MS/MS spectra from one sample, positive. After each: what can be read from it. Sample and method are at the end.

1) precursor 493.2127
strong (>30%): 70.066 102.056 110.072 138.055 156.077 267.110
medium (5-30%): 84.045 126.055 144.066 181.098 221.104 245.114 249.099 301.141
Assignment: Low-mass fragments fit 156.077 C6H10N3O2+, 144.066 C6H10NO3+, 138.055 C7H8NO2+, 126.055 C6H8NO2+, 110.072 C5H8N3+, 102.056 C4H8NO2+, 84.045 C4H6NO+. Commonly read as 110.072 (histidine immonium), 84.045 (glutamate or glutamine fragment), though other structures fit. Retention time: 312 s.

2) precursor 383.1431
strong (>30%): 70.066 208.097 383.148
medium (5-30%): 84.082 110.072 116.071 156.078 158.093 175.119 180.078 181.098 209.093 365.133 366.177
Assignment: Low-mass fragments fit 158.093 C6H12N3O2+, 156.078 C6H10N3O2+, 116.071 C5H10NO2+, 110.072 C5H8N3+, 84.082 C5H10N+, 70.066 C4H8N+. Commonly read as 110.072 (histidine immonium), 84.082 (lysine or pipecolate immonium), 70.066 (proline immonium), though other structures fit. Retention time: 312 s.

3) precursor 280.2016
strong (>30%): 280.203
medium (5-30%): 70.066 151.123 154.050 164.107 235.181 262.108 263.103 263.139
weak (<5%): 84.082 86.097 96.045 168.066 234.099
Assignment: Mass differences fit CH3NO to 235.181. Low-mass fragments fit 164.107 C10H14NO+, 151.123 C9H15N2+, 96.045 C5H6NO+, 86.097 C5H12N+, 84.082 C5H10N+, 70.066 C4H8N+. Commonly read as 86.097 (leucine or isoleucine immonium), 84.082 (lysine or pipecolate immonium), 70.066 (proline immonium), though other structures fit. Ranked ion formulas (unconfirmed): C15H26N3O2+, score 0.40. Retention time: 312 s.

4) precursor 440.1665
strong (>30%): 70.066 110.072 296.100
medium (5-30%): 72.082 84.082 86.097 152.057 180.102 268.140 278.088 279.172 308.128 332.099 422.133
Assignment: Low-mass fragments fit 110.072 C5H8N3+, 86.097 C5H12N+, 84.082 C5H10N+, 70.066 C4H8N+. Commonly read as 110.072 (histidine immonium), 86.097 (leucine or isoleucine immonium), 84.082 (lysine or pipecolate immonium), though other structures fit. Retention time: 312 s.

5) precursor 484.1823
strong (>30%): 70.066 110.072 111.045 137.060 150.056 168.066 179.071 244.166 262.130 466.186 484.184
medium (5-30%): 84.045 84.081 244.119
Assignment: Low-mass fragments fit 168.066 C8H10NO3+, 111.045 C6H7O2+, 110.072 C5H8N3+, 84.081 C5H10N+, 84.045 C4H6NO+, 70.066 C4H8N+. Commonly read as 110.072 (histidine immonium), 84.081 (lysine or pipecolate immonium), 84.045 (glutamate or glutamine fragment), though other structures fit. Ranked ion formulas (unconfirmed): C23H26N5O7+, score 0.13. Retention time: 313 s.

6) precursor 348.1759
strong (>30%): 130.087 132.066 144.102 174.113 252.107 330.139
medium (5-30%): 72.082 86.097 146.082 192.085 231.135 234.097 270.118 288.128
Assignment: Ion C14H26N3O7+, likely [M+H]+ of C14H25N3O7; structure open. A better scan would help confirm this. Estimated probability 0.79. Retention time: 313 s.
Annotated peaks: 72.082 C4H10N+; 86.097 C5H12N+; 130.087 C6H12NO2+; 132.066 C5H10NO3+; 144.102 C7H14NO2+; 146.082 C6H12NO3+; 174.113 C8H16NO3+ (C6H10N2O4 lost); 231.135 C10H19N2O4+ (C4H7NO3 lost)
Possible structures for C14H25N3O7 [M+H]+ (probability): Leu-Glu-Ser, CC(C)CC(N)C(=O)NC(CCC(=O)O)C(=O)NC(CO)C(=O)O 0.06; Ile-Glu-Ser, CCC(C)C(N)C(=O)NC(CCC(=O)O)C(=O)NC(CO)C(=O)O 0.04; not listed 0.90

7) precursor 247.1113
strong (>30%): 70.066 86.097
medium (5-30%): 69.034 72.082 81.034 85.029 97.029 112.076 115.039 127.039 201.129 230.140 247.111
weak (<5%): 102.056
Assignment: Best ion formula, uncertain: C10H19N2O3S+. This spectrum alone may not be enough to confirm it. Estimated probability 0.75. Retention time: 313 s.
Annotated peaks: 69.034 C4H5O+ (C6H14N2O2S lost); 70.066 C4H8N+ (C6H11NO3S lost); 72.082 C4H10N+ (C6H9NO3S lost); 81.034 C5H5O+ (C5H14N2O2S lost); 85.029 C4H5O2+ (C6H14N2OS lost); 86.097 C5H12N+ (C5H7NO3S lost); 97.029 C5H5O2+ (C5H14N2OS lost); 102.056 C4H8NO2+ (C6H11NOS lost); 112.076 C6H10NO+ (C4H9NO2S lost); 115.039 C5H7O3+ (C5H12N2S lost); 127.039 C6H7O3+ (C4H12N2S lost); 247.111 precursor
Possible structures for C10H18N2O3S [M+H]+ (probability): Prolyl-Methionine, CSCCC(NC(=O)C1CCCN1)C(=O)O 0.41; not listed 0.59

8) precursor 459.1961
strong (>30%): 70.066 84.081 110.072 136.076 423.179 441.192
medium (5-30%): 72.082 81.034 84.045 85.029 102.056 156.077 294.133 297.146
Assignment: Low-mass fragments fit 156.077 C6H10N3O2+, 136.076 C8H10NO+, 110.072 C5H8N3+, 102.056 C4H8NO2+, 85.029 C4H5O2+, 84.081 C5H10N+, 84.045 C4H6NO+, 81.034 C5H5O+, 72.082 C4H10N+, 70.066 C4H8N+. Commonly read as 136.076 (tyrosine immonium), 110.072 (histidine immonium), 84.081 (lysine or pipecolate immonium), though other structures fit. Retention time: 313 s.

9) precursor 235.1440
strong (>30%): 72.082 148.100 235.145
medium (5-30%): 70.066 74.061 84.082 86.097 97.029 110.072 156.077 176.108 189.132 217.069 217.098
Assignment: Best ion formula, uncertain: C13H19N2O2+. This spectrum alone may not be enough to confirm it. Estimated probability 0.78. Retention time: 313 s.
Annotated peaks: 70.066 C4H8N+ (C9H11NO2 lost); 72.082 C4H10N+ (C9H9NO2 lost); 74.061 C3H8NO+ (C10H11NO lost); 84.082 C5H10N+ (C8H9NO2 lost); 86.097 C5H12N+ (C8H7NO2 lost); 97.029 C5H5O2+ (C8H14N2 lost); 148.100 C9H12N2+•; 176.108 C11H14NO+ (C2H5NO lost); 235.145 precursor
Possible structures for C13H18N2O2 [M+H]+ (probability): N-(4-acetylphenyl)-2-amino-3-methylbutanamide, CC(=O)c1ccc(NC(=O)C(N)C(C)C)cc1 0.07; CC(C)C(N)C(=O)NC=Cc1ccc(O)cc1 (in silico) 0.03; not listed 0.90

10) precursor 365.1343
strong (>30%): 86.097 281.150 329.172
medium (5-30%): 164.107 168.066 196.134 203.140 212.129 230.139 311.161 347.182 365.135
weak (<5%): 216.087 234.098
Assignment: Low-mass fragments fit 168.066 C8H10NO3+, 164.107 C10H14NO+, 86.097 C5H12N+. Commonly read as 86.097 (leucine or isoleucine immonium), though other structures fit. Retention time: 313 s.

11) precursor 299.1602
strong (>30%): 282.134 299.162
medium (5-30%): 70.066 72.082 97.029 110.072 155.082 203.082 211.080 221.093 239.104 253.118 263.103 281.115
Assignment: Ion C14H23N2O5+, likely [M+H]+ of C14H22N2O5; structure open. Estimated probability 0.84. Retention time: 314 s.
Annotated peaks: 70.066 C4H8N+; 72.082 C4H10N+; 97.029 C5H5O2+; 155.082 C7H11N2O2+ (C7H12O3 lost); 203.082 C11H11N2O2+ (C3H12O3 lost); 221.093 C11H13N2O3+ (C3H10O2 lost); 239.104 C11H15N2O4+ (C3H8O lost); 282.134 C14H20NO5+ (NH3 lost); 299.162 precursor

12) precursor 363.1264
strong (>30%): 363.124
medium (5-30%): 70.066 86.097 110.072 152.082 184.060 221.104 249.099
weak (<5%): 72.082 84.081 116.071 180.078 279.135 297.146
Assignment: Low-mass fragments fit 152.082 C7H10N3O+, 116.071 C5H10NO2+, 110.072 C5H8N3+, 86.097 C5H12N+, 84.081 C5H10N+, 72.082 C4H10N+, 70.066 C4H8N+. Commonly read as 110.072 (histidine immonium), 86.097 (leucine or isoleucine immonium), 84.081 (lysine or pipecolate immonium), though other structures fit. Retention time: 314 s.

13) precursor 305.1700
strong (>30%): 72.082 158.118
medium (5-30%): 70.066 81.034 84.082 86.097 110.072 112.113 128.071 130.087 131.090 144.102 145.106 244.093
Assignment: Ranked ion formulas (unconfirmed): C13H25N2O6+, score 0.86. The first would be C13H24N2O6 as [M+H]+. Assuming C13H25N2O6+: fragment formulas: 158.118 C8H16NO2+, 144.102 C7H14NO2+, 130.087 C6H12NO2+, 128.071 C6H10NO2+, 112.113 C7H14N+, 86.097 C5H12N+, 84.082 C5H10N+, 81.034 C5H5O+, 72.082 C4H10N+, 70.066 C4H8N+. Retention time: 314 s.

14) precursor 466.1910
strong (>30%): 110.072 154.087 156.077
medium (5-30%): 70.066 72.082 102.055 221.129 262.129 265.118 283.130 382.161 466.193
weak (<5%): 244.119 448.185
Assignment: Best ion formula, uncertain: C19H32NO12+. This ion alone may not settle the call. Retention time: 314 s.

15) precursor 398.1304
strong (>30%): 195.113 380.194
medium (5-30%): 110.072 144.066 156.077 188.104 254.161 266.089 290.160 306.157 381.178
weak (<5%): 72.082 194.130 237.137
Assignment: Mass differences fit C5H8O4 to 266.089. Low-mass fragments fit 156.077 C6H10N3O2+, 144.066 C6H10NO3+, 110.072 C5H8N3+. Retention time: 314 s.

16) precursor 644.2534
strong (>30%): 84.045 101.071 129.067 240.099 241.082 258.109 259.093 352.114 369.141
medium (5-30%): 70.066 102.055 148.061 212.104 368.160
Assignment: Best ion formula, uncertain: C25H38N7O13+. Estimated probability 0.77. Retention time: 315 s.
Annotated peaks: 70.066 C4H8N+; 84.045 C4H6NO+; 101.071 C4H9N2O+; 102.055 C4H8NO2+; 129.067 C5H9N2O2+; 212.104 C9H14N3O3+; 240.099 C10H14N3O4+; 241.082 C10H13N2O5+; 258.109 C10H16N3O5+; 259.093 C10H15N2O6+

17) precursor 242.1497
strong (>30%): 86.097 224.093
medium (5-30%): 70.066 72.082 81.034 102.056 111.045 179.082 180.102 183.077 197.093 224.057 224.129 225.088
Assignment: Mass differences fit C2H7N to 197.093. Low-mass fragments fit 111.045 C6H7O2+, 102.056 C4H8NO2+, 86.097 C5H12N+, 81.034 C5H5O+, 72.082 C4H10N+, 70.066 C4H8N+. Commonly read as 86.097 (leucine or isoleucine immonium), though other structures fit. Retention time: 315 s.

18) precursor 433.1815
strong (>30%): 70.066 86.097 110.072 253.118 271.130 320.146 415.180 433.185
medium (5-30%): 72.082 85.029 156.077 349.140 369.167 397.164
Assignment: Mass differences fit 2 H2O to 397.164, CH2O2 + H2O to 369.167, C6H10O5 to 271.130. Low-mass fragments fit 156.077 C6H10N3O2+, 110.072 C5H8N3+, 86.097 C5H12N+, 85.029 C4H5O2+, 72.082 C4H10N+, 70.066 C4H8N+. Commonly read as 110.072 (histidine immonium), 86.097 (leucine or isoleucine immonium), 70.066 (proline immonium), though other structures fit. Retention time: 315 s.

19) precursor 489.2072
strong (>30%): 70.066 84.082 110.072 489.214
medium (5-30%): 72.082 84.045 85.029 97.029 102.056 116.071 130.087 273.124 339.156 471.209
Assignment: Low-mass fragments fit 130.087 C6H12NO2+, 116.071 C5H10NO2+, 110.072 C5H8N3+, 102.056 C4H8NO2+, 97.029 C5H5O2+, 85.029 C4H5O2+, 84.082 C5H10N+, 84.045 C4H6NO+, 72.082 C4H10N+, 70.066 C4H8N+. Commonly read as 110.072 (histidine immonium), 84.082 (lysine or pipecolate immonium), 84.045 (glutamate or glutamine fragment), though other structures fit. Retention time: 315 s.

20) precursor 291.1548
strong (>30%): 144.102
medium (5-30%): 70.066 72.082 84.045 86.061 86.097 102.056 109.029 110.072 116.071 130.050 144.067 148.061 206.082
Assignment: Best ion formula, uncertain: C12H23N2O6+. Estimated probability 0.84. Retention time: 315 s.
Annotated peaks: 70.066 C4H8N+; 72.082 C4H10N+; 84.045 C4H6NO+; 86.061 C4H8NO+; 86.097 C5H12N+; 102.056 C4H8NO2+ (C8H15NO4 lost); 109.029 C6H5O2+ (C6H18N2O4 lost); 116.071 C5H10NO2+ (C7H13NO4 lost); 130.050 C5H8NO3+ (C7H15NO3 lost); 144.067 C6H10NO3+ (C6H13NO3 lost); 144.102 C7H14NO2+ (C5H9NO4 lost); 148.061 C5H10NO4+ (C7H13NO2 lost); 206.082 C11H12NO3+ (CH11NO3 lost)

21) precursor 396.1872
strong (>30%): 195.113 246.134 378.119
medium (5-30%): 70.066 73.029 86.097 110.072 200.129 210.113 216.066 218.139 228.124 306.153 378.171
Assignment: Low-mass fragments fit 110.072 C5H8N3+, 86.097 C5H12N+, 73.029 C3H5O2+, 70.066 C4H8N+. Commonly read as 110.072 (histidine immonium), though other structures fit. Retention time: 315 s.

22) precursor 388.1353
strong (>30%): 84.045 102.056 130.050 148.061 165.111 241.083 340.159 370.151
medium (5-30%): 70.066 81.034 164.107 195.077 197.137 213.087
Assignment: Ion C15H22N3O9+, likely [M+H]+ of C15H21N3O9; structure open. A better scan would help confirm this. Estimated probability 0.79. Retention time: 315 s.
Annotated peaks: 70.066 C4H8N+; 81.034 C5H5O+; 84.045 C4H6NO+; 102.056 C4H8NO2+; 130.050 C5H8NO3+; 148.061 C5H10NO4+; 195.077 C9H11N2O3+ (C6H11NO6 lost); 213.087 C9H13N2O4+ (C6H9NO5 lost); 241.083 C10H13N2O5+ (C5H9NO4 lost)
Possible structures (probability): O=C(O)CCC(NC(=O)C(CCC(=O)O)NC(=O)C1CCC(=O)N1)C(=O)O as [M+H]+ (in silico) 0.12; H-Glu-Glu-Glu-OH, NC(CCC(=O)O)C(=O)NC(CCC(=O)O)C(=O)NC(CCC(=O)O)C(=O)O as [M+H-H2O]+ 0.09; not listed 0.79

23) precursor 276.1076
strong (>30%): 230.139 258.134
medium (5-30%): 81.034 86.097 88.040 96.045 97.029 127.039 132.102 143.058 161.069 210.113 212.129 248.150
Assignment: Mass differences fit C6H12O6 to 96.045. Low-mass fragments fit 132.102 C6H14NO2+, 127.039 C6H7O3+, 97.029 C5H5O2+, 96.045 C5H6NO+, 88.040 C3H6NO2+, 86.097 C5H12N+, 81.034 C5H5O+. Commonly read as 86.097 (leucine or isoleucine immonium), though other structures fit. Retention time: 316 s.

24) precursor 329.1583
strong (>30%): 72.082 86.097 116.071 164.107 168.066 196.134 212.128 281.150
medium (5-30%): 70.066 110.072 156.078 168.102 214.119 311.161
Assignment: Low-mass fragments fit 168.066 C8H10NO3+, 164.107 C10H14NO+, 156.078 C6H10N3O2+, 116.071 C5H10NO2+, 110.072 C5H8N3+, 86.097 C5H12N+, 72.082 C4H10N+, 70.066 C4H8N+. Commonly read as 110.072 (histidine immonium), 86.097 (leucine or isoleucine immonium), 70.066 (proline immonium), though other structures fit. Retention time: 316 s.

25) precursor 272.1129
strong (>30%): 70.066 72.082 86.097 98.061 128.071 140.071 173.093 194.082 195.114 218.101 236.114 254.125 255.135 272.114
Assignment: Best ion formula, uncertain: C12H18NO6+. Estimated probability 0.79. Retention time: 316 s.
Annotated peaks: 70.066 C4H8N+; 72.082 C4H10N+; 86.097 C5H12N+ (C7H6O6 lost); 98.061 C5H8NO+ (C7H10O5 lost); 128.071 C6H10NO2+ (C6H8O4 lost); 140.071 C7H10NO2+ (C5H8O4 lost); 194.082 C10H12NO3+ (C2H6O3 lost); 272.114 precursor
Possible structures for C12H17NO6 [M+H]+ (probability): COc1c(C)n(C2OC(CO)C(O)C2O)ccc1=O 0.10; not listed 0.90

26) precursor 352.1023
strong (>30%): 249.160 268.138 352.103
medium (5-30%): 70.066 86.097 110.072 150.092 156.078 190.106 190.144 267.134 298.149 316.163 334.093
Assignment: Mass differences fit H2O to 334.093. Low-mass fragments fit 156.078 C6H10N3O2+, 150.092 C9H12NO+, 110.072 C5H8N3+, 86.097 C5H12N+, 70.066 C4H8N+. Commonly read as 110.072 (histidine immonium), 86.097 (leucine or isoleucine immonium), 70.066 (proline immonium), though other structures fit. Retention time: 317 s.

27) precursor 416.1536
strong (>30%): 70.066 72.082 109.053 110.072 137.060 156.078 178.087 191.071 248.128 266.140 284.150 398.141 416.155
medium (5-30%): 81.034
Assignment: Ranked ion formulas (unconfirmed): C18H26NO10+, score 0.59. Assuming C18H26NO10+: peaks explained: 284.150 C14H22NO5+, 266.140 C14H20NO4+, 248.128 C14H18NO3+, 191.071 C11H11O3+, 178.087 C10H12NO2+, 137.060 C8H9O2+, 81.034 C5H5O+, 72.082 C4H10N+, 70.066 C4H8N+. Retention time: 317 s.

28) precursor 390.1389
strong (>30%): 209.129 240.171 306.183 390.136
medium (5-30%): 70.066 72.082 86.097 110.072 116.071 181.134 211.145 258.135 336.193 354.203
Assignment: Low-mass fragments fit 116.071 C5H10NO2+, 110.072 C5H8N3+, 86.097 C5H12N+, 70.066 C4H8N+. Commonly read as 86.097 (leucine or isoleucine immonium), 70.066 (proline immonium), though other structures fit. Retention time: 317 s.

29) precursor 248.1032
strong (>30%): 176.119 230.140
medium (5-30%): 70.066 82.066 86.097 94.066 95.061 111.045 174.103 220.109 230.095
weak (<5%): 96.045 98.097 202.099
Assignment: Mass differences fit C2H2O3 to 174.103. Low-mass fragments fit 174.103 C10H12N3+, 111.045 C6H7O2+, 95.061 C5H7N2+, 94.066 C6H8N+, 86.097 C5H12N+, 82.066 C5H8N+, 70.066 C4H8N+. Retention time: 317 s.

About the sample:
Source given for the study: cereal vinegar sediment (food)
Instrument: Q Exactive HF-X
Method: positive mode, HSS T3, Q Exactive HF-X
Extract: 80% methanol
Material: cereal vinegar sediment
Dataset: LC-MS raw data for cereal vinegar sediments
